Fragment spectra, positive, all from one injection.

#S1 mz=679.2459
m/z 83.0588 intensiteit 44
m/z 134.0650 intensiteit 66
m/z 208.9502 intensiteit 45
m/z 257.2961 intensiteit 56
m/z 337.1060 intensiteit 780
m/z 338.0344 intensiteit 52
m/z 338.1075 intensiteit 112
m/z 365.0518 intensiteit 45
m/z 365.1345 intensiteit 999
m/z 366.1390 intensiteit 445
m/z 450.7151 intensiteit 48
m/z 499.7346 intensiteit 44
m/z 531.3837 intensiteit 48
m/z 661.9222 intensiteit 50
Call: Likely formula C35H34N8O5S ([M+H]+, ion C35H35N8O5S+). This scan alone may not settle the call. Confidence 0.74. Observed at 766 s.
Candidates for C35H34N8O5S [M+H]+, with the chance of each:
  [C-]#[N+]C(=Cc1cc2c(s1)-c1ccc(N(C)CCOC(=O)NCc3ccc(COc4nc(N)nc5nc[nH]c45)cc3)cc1C2(C)C)C(=O)OC (24%)
  COC(=O)C(C#N)=Cc1cc2c(s1)-c1ccc(N(C)CCOC(=O)NCc3ccc(COc4nc(N)nc5nc[nH]c45)cc3)cc1C2(C)C (12%)
  not listed (64%)

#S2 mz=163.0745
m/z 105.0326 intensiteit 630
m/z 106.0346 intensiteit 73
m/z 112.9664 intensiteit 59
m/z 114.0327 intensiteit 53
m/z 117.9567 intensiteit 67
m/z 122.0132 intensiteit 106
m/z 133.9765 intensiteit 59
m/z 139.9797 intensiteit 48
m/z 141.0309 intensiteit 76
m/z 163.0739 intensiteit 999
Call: Likely formula C10H10O2 ([M+H]+, ion C10H11O2+). This scan alone may not settle the call. Confidence 0.73. Observed at 757 s.
Annotated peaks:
  m/z 163.0739 C10H11O2+ precursor
  m/z 105.0326 C7H5O+ (C3H6O lost)
Candidates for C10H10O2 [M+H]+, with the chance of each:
  Allyl benzoate, C=CCOC(=O)c1ccccc1 (11%)
  Benzoylacetone, CC(=O)CC(=O)c1ccccc1 (9%)
  1-(7-methoxycyclohepta-1,3,4,6-tetraen-1-yl)ethanone, COC1=CC=C=CC=C1C(C)=O (6%)
  [6-(2-methoxyethenyl)cyclohexa-2,4-dien-1-ylidene]methanone, COC=CC1C=CC=CC1=C=O (4%)
  1-hexa-1,3,5-triynoxybutan-2-ol, C#CC#CC#COCC(O)CC (4%)
  not listed (66%)

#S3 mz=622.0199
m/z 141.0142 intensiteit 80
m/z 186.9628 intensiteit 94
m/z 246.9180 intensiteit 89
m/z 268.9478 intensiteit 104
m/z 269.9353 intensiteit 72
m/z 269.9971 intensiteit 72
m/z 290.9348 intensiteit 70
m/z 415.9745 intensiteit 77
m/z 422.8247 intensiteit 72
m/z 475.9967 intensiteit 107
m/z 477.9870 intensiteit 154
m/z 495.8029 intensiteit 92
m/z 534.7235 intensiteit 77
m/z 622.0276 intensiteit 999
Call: Likely inorganic or metal-containing ion. Confidence 0.65. Observed at 699 s.

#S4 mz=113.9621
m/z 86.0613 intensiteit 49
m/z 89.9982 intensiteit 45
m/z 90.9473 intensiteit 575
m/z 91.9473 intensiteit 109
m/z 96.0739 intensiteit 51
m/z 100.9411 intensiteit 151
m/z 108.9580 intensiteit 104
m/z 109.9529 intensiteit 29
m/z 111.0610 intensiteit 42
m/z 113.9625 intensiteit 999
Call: Likely inorganic or metal-containing ion. This scan alone may not settle the call. Confidence 0.64. Observed at 735 s.

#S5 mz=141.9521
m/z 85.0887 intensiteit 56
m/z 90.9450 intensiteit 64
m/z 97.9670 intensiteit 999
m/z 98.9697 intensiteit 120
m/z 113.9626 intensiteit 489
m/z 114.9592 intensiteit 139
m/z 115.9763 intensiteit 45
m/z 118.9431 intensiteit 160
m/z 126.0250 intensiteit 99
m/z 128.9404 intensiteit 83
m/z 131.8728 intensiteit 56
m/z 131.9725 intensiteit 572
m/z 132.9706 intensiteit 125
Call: Likely inorganic or metal-containing ion. Confidence 0.80. Observed at 748 s.

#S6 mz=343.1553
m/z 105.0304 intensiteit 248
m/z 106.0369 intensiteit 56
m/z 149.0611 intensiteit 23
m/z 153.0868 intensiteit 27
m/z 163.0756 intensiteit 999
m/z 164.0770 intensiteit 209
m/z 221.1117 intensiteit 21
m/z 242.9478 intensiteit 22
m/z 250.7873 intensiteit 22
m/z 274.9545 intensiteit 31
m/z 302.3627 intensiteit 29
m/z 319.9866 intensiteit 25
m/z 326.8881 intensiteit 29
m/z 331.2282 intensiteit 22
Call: Likely Di(propylene glycol) dibenzoate, CC(COCC(C)OC(=O)c1ccccc1)OC(=O)c1ccccc1 or a close isomer (C20H22O5, [M+H]+). Class: Benzene and substituted derivatives. This scan alone may not settle the call. Confidence 0.76. Observed at 733 s.
Annotated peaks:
  m/z 163.0756 C10H11O2+ (C10H12O3 lost)
Candidates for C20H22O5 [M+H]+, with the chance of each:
  Di(propylene glycol) dibenzoate, CC(COCC(C)OC(=O)c1ccccc1)OC(=O)c1ccccc1 (35%)
  2-(2-benzoyloxypropoxy)propyl benzoate, CC(COC(=O)c1ccccc1)OCC(C)OC(=O)c1ccccc1 (8%)
  3-(3-benzoyloxypropoxy)propyl benzoate, O=C(OCCCOCCCOC(=O)c1ccccc1)c1ccccc1 (7%)
  2-(1-benzoyloxypropan-2-yloxy)propyl benzoate, CC(COC(=O)c1ccccc1)OC(C)COC(=O)c1ccccc1 (6%)
  not listed (44%)

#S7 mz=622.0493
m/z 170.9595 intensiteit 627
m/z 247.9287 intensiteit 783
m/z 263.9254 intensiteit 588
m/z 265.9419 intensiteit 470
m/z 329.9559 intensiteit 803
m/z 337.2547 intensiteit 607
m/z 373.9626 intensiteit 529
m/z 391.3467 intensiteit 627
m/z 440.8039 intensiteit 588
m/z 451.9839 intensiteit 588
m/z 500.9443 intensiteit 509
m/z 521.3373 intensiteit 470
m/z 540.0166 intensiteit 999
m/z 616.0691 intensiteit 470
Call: Likely inorganic or metal-containing ion. Confidence 0.65. Observed at 780 s.

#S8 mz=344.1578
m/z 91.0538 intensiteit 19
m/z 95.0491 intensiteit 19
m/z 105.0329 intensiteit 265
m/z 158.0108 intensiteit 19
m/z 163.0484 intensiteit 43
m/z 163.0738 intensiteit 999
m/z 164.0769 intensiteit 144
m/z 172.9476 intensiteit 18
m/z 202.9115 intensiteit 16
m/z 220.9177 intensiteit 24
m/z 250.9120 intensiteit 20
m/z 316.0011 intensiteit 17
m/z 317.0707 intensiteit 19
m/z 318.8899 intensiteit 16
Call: Tentative composition C20H23O5+. What was isolated is the M+1 isotope of that ion. Observed at 702 s.

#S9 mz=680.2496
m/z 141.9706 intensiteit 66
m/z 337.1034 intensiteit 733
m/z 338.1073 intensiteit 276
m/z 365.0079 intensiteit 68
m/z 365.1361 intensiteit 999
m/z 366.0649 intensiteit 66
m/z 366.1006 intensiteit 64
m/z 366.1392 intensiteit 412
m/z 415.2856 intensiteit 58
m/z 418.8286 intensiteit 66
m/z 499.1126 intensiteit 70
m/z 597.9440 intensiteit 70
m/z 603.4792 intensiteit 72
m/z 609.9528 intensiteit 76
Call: Tentative composition C35H35N8O5S+. What was isolated is the M+1 isotope of that ion. Confidence 0.61. Observed at 752 s.

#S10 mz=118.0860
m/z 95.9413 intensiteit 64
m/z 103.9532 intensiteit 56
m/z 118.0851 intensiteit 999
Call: Tentative composition C5H12NO2+. This scan alone may not settle the call. Observed at 705 s.

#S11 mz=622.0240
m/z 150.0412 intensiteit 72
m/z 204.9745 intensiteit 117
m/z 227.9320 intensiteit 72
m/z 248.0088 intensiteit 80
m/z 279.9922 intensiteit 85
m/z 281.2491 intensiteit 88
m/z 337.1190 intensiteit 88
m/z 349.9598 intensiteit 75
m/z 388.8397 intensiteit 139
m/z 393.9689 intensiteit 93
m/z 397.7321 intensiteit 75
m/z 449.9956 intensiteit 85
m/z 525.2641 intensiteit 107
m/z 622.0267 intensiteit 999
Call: Likely inorganic or metal-containing ion. Confidence 0.65. Observed at 723 s.

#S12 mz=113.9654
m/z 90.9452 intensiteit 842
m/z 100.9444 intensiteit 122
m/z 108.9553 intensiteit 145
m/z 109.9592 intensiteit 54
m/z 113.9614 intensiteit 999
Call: Likely inorganic or metal-containing ion. This scan alone may not settle the call. Confidence 0.72. Observed at 737 s.

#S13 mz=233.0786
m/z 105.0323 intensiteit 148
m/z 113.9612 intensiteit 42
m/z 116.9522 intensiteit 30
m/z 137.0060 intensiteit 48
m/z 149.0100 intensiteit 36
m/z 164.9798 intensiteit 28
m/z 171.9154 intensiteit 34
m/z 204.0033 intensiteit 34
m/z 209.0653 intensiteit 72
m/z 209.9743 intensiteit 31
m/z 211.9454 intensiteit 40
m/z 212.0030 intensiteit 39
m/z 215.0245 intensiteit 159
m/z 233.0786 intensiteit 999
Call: Tentative composition C11H14NaO4+. This scan alone may not settle the call. Observed at 760 s.

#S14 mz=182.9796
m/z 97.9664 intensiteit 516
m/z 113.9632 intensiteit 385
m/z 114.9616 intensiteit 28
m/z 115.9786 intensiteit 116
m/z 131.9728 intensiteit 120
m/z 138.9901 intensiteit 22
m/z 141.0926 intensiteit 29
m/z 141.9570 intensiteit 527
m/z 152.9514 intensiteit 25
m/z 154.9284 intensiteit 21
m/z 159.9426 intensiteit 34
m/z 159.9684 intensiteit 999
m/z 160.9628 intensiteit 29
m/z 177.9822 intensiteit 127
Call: Likely inorganic or metal-containing ion. Confidence 0.80. Observed at 749 s.

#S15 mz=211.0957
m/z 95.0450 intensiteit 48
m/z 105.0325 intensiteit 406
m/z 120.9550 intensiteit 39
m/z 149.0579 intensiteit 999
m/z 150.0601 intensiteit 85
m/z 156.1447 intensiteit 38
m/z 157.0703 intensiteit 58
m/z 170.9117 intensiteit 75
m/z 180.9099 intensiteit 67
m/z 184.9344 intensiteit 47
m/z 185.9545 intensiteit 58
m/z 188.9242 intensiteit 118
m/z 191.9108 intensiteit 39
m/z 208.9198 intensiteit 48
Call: Ion formula C11H15O4+; adduct and structure open. This scan alone may not settle the call. Much of the strong signal is not assigned to this ion. Observed at 690 s.

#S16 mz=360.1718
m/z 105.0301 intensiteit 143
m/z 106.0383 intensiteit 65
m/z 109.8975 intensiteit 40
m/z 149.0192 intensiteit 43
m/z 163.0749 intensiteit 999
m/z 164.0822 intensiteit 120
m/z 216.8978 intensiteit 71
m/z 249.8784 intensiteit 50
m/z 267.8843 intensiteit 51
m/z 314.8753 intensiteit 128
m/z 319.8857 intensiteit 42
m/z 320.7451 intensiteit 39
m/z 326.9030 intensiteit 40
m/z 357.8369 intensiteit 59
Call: Tentative composition C19H23FN3O3+. Confidence 0.61. Observed at 691 s.
Annotated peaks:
  m/z 163.0749 C10H11O2+ (C9H12FN3O lost)
  m/z 105.0301 C2H5N2O3+

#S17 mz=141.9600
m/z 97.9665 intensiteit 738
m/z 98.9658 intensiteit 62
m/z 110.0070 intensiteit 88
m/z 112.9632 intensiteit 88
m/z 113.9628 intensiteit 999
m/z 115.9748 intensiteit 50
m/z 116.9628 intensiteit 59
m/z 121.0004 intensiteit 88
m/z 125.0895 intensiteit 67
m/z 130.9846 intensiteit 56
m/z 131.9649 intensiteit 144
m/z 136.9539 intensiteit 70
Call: Likely inorganic or metal-containing ion. Confidence 0.80. Observed at 721 s.

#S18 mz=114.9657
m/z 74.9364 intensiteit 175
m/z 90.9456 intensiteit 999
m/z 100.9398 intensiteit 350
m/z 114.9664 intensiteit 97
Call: Likely inorganic or metal-containing ion. Confidence 0.80. Observed at 761 s.

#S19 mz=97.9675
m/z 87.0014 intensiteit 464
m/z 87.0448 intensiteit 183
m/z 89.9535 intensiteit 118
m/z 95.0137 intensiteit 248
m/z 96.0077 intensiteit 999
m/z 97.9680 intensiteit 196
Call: Unassigned. Observed at 725 s.

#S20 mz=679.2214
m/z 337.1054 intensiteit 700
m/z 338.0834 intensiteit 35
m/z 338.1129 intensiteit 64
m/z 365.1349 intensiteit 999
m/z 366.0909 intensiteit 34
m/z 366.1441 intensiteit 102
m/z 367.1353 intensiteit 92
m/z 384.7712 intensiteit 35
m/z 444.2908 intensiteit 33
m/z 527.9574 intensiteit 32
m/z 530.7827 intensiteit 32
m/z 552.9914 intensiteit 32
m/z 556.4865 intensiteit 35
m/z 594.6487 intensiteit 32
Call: Candidate ion formulas, none certain: C27H39N2O18+ 0.14. Observed at 772 s.

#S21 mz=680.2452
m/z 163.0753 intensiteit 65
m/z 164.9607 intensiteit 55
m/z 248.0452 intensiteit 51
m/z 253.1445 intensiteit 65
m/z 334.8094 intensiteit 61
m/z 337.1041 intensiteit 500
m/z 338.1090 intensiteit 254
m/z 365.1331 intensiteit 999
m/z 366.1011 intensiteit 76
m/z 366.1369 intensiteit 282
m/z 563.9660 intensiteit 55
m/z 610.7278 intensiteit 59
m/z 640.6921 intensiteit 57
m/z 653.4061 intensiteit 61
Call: Tentative composition C35H35N8O5S+. What was isolated is the M+1 isotope of that ion. Confidence 0.60. Observed at 701 s.

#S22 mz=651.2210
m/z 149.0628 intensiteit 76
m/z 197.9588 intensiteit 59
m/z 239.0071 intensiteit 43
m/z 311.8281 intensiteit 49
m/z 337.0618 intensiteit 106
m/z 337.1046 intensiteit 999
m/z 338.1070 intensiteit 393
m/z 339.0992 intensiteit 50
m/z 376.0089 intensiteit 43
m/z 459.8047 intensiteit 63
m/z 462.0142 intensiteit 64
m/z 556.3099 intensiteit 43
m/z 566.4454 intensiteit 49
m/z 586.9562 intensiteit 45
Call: Tentative composition C36H36NaO10+. Confidence 0.61. Observed at 689 s.

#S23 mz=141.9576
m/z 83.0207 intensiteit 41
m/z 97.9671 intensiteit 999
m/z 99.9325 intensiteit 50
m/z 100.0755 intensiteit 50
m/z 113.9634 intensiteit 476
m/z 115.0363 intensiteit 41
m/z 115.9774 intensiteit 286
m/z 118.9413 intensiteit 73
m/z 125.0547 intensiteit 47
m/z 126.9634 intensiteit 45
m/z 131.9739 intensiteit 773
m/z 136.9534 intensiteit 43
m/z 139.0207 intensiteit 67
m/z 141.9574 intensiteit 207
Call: Likely inorganic or metal-containing ion. Confidence 0.80. Observed at 727 s.

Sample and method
Mass spectrometer: maXis
Study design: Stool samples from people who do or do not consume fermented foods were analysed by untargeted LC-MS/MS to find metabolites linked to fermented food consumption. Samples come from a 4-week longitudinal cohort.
Sample metadata: run type: blank
Title: Danone fermentation study
MassIVE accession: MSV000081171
